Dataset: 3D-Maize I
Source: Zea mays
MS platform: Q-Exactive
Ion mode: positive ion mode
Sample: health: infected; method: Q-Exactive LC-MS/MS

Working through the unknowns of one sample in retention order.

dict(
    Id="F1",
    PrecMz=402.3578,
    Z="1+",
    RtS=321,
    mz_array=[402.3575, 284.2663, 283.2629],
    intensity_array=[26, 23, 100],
    ion=["precursor", "", "C18H35O2+ loss of C5H13NO2"]
)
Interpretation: Likely 2-hexadecanoyloxyethyl-bis(2-hydroxyethyl)-methylazanium, CCCCCCCCCCCCCCCC(=O)OCC[N+](C)(CCO)CCO or a close isomer (C23H48NO4, [M]+).
Chance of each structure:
- 2-hexadecanoyloxyethyl-bis(2-hydroxyethyl)-methylazanium, CCCCCCCCCCCCCCCC(=O)OCC[N+](C)(CCO)CCO as [M]+ (70%)
- 2-[2-[2-(methylamino)ethoxy]ethoxy]ethyl hexadecanoate, CCCCCCCCCCCCCCCC(=O)OCCOCCOCCNC as [M+H]+ (3%)
- not listed (27%)

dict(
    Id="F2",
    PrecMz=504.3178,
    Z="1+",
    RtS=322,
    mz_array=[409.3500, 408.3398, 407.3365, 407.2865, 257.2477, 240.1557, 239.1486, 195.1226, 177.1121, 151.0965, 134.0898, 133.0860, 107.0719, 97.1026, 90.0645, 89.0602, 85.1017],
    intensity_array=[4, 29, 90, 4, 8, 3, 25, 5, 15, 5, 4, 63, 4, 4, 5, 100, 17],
    ion=["", "", "C22H47O6+ loss of H3NO3S", "", "C16H33O2+", "", "C10H23O6+", "C8H19O5+", "C8H17O4+", "C6H15O4+", "", "C6H13O3+", "", "", "", "C4H9O2+", "C6H13+"]
)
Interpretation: Tentatively C12-alkyl-5-ethoxy-sulfate, CCCCCCCCCCCCOCCOCCOCCOCCOCCOS(=O)(=O)O or a related isomer (C22H46O9S, [M+NH4]+). Class: Organic sulfuric acids and derivatives. A better scan would help confirm this.
Chance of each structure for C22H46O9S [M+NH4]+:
- C12-alkyl-5-ethoxy-sulfate, CCCCCCCCCCCCOCCOCCOCCOCCOCCOS(=O)(=O)O (61%)
- not listed (39%)

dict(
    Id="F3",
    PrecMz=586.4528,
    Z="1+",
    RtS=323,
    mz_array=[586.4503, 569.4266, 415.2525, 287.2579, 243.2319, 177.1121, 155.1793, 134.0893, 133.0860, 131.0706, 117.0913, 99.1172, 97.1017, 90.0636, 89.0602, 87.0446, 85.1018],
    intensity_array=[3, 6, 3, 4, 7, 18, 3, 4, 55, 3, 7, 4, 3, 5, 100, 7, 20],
    ion=["precursor", "C29H61O10+ loss of NH3", "", "C17H35O3+", "C15H31O2+", "C8H17O4+", "", "", "C6H13O3+", "", "C6H13O2+", "C7H15+", "", "", "C4H9O2+", "C4H7O2+", "C6H13+"]
)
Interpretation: Tentatively CCCCCCCCCCCOCCOCCOCCOCCOCCOCCOCCOCCOCCO or a related isomer (C29H60O10, [M+NH4]+). Class: Organooxygen compounds.
Chance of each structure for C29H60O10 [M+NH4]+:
- CCCCCCCCCCCOCCOCCOCCOCCOCCOCCOCCOCCOCCO (60%)
- not listed (40%)
